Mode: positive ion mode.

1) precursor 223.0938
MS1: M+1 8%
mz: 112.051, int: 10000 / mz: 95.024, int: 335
Ion formula C8H11N6O2+; adduct and structure open. Eluted at 3.1 min. Energy setting: 35.
Annotated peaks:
  112.051 C4H6N3O+ loss of C4H5N3O

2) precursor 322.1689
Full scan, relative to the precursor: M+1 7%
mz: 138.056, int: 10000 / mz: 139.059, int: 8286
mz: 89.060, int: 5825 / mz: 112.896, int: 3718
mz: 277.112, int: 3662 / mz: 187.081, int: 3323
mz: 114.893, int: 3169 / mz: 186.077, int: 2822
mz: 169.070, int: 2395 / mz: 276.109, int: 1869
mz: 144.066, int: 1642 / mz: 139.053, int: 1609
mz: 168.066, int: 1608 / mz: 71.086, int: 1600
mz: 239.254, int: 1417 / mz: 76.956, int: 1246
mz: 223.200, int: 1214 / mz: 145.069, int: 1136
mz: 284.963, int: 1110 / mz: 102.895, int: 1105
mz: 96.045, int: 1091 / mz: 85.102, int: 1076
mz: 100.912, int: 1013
Ion formula C13H25N2O7+; adduct and structure open. What was isolated is the M+1 isotope of that ion. Eluted at 3.0 min. Energy setting: 35.

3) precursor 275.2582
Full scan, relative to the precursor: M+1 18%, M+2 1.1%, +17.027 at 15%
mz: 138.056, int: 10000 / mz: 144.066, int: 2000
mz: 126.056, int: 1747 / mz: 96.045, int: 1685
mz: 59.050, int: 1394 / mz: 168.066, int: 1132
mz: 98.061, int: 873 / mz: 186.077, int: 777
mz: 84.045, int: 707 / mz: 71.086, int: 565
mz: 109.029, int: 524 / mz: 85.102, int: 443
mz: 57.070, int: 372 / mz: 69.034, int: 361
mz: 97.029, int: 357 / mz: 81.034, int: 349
Ion C16H35O3+, likely [M+H]+ of C16H34O3; structure open. Much of the strong signal is not assigned to this ion. Eluted at 3.0 min. Energy setting: 35.

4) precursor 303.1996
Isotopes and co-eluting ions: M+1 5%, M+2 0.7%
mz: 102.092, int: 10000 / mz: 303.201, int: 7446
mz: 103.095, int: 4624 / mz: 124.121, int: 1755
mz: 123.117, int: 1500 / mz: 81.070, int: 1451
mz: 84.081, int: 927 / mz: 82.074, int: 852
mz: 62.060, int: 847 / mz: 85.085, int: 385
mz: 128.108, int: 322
[M+H]+ of C15H27NO5; best candidate, uncertain: CC1(C)CC(OC(=O)CCC(=O)O)CC(C)(C)N1CCO. What was isolated is the M+1 isotope of that ion. Eluted at 3.1 min. Energy setting: 35.

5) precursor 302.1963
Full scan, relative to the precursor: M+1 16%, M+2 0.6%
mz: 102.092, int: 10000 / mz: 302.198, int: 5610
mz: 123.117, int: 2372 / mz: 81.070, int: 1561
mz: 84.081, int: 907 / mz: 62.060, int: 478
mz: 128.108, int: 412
[M+H]+ of C15H27NO5; best candidate, uncertain: CC1(C)CC(OC(=O)CCC(=O)O)CC(C)(C)N1CCO. Eluted at 3.1 min. Energy setting: 35.
Candidates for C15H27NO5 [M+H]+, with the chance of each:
  CC1(C)CC(OC(=O)CCC(=O)O)CC(C)(C)N1CCO, p=0.65
  CC1(C)CC(O)CC(C)(C)N1CCOC(=O)CCC(=O)O, p=0.05
  CCON1C(C)(C)CC(OC(=O)CCC(=O)O)CC1(C)C, p=0.04
  CC(O)N1C(C)(C)CC(OC(=O)CCC(=O)O)CC1(C)C, p=0.03
  none of these, p=0.23
Annotated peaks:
  302.198 precursor
  128.108 C7H14NO+ loss of C8H14O4
  123.117 C9H15+ loss of C6H13NO5
  102.092 C5H12NO+
  84.081 C5H10N+
  81.070 C6H9+
  62.060 C2H8NO+

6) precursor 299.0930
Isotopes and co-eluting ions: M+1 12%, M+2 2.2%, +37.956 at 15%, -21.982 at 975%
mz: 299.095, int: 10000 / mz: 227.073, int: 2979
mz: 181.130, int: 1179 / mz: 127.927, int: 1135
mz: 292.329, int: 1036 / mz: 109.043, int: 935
Ion formula C11H17NNaO7+; adduct and structure open. What was isolated is the M+1 isotope of that ion. Eluted at 3.0 min. Energy setting: 35.

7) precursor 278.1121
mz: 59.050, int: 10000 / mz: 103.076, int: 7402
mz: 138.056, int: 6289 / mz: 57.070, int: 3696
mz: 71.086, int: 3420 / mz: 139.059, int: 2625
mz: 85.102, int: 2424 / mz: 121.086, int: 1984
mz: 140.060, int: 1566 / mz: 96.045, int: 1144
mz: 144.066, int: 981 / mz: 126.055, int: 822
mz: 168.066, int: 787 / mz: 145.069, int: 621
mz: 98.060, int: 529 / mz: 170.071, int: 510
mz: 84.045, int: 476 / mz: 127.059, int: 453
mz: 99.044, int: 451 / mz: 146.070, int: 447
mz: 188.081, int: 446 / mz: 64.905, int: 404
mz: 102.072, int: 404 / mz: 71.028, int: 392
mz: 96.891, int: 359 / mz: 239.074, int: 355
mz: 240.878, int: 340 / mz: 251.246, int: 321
No formula scored well. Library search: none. The spectrum may be mixed. Eluted at 3.0 min. Energy setting: 35.

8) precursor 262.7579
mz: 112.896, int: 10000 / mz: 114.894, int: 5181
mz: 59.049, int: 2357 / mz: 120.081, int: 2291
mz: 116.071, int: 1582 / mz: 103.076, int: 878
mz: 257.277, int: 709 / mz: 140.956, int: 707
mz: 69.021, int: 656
Reads as inorganic or metal-containing ion. This scan alone may not settle the call. The spectrum may be mixed. Eluted at 3.1 min. Energy setting: 35.

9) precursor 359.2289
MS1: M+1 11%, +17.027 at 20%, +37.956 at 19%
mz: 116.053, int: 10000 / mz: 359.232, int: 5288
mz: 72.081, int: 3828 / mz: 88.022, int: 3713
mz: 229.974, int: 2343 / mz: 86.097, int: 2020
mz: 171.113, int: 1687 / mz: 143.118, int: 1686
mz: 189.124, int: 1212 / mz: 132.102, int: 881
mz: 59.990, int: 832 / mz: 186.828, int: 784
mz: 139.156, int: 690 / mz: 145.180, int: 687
Ion C16H31N4O5+, likely [M+H]+ of C16H30N4O5; structure open. Eluted at 3.1 min. Energy setting: 35.

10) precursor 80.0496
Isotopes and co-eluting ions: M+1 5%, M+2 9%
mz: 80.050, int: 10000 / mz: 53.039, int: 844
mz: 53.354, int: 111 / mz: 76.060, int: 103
Ion formula C5H6N+; adduct and structure open. This scan alone may not settle the call. Eluted at 3.0 min. Energy setting: 35.
Annotated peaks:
  80.050 precursor
  53.039 C4H5+ loss of HCN

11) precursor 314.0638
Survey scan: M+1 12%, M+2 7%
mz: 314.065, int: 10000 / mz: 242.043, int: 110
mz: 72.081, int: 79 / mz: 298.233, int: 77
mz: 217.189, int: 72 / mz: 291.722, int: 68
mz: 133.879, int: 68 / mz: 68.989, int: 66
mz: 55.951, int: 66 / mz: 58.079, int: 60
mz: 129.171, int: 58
Ion formula C11H17KNO7+; adduct and structure open. This ion alone may not settle the call. Eluted at 3.0 min. Energy setting: 35.

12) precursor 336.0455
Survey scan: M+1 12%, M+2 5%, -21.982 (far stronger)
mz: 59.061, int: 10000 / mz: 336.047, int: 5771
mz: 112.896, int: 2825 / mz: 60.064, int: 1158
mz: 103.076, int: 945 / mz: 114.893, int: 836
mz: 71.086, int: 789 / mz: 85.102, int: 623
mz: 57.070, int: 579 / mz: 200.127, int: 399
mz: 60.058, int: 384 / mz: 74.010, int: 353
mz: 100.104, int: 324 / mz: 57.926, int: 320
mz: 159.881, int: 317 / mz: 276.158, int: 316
Ion formula C11H16KNNaO7+; adduct and structure open. This ion alone may not settle the call. Much of the strong signal is not assigned to this ion. Eluted at 3.0 min. Energy setting: 35.

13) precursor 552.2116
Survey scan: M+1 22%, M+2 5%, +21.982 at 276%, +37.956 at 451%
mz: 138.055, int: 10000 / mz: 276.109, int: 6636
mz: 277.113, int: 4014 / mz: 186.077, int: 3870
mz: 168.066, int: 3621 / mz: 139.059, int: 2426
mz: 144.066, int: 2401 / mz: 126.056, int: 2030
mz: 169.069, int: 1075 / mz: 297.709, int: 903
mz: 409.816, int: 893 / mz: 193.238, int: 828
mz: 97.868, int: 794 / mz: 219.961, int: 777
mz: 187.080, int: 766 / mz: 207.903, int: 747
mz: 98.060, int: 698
Ion formula C22H35N2O14+; adduct and structure open. What was isolated is the M+1 isotope of that ion. Eluted at 3.0 min. Energy setting: 35.

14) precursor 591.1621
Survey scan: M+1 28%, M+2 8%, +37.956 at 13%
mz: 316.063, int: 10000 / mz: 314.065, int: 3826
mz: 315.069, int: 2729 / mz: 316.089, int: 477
Tentative formulas, best first: C30H27N2O11+ (89% of fragment height). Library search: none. Eluted at 3.0 min. Energy setting: 35.

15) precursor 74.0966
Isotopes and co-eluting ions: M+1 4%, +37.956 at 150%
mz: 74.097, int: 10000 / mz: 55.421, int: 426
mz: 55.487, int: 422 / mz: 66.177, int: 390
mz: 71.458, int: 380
Best ion formula, uncertain: C4H12N+. This scan alone may not settle the call. Eluted at 3.0 min. Energy setting: 35.

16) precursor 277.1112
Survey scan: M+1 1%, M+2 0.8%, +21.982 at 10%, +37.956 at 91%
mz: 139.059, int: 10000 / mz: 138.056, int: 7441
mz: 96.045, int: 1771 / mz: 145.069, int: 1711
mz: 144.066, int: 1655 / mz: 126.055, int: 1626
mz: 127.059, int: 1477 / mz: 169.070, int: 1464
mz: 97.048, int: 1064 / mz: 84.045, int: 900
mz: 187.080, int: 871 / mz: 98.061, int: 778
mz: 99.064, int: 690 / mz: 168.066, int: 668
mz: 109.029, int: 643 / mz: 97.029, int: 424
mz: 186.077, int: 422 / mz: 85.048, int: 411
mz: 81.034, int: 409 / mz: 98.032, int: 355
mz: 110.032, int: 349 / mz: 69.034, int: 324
Ion formula C11H18NO7+; adduct and structure open. What was isolated is the M+1 isotope of that ion. Eluted at 3.0 min. Energy setting: 35.

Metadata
Sample origin: Vibrio cholerae
MS platform: Thermo Fusion Orbitrap
Study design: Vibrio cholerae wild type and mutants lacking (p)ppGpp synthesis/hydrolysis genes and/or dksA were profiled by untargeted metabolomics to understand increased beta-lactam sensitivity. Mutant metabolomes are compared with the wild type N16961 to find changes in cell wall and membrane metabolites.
Strain: N16961 background
Material: bacterial cells
Method: hilic pos
Sample: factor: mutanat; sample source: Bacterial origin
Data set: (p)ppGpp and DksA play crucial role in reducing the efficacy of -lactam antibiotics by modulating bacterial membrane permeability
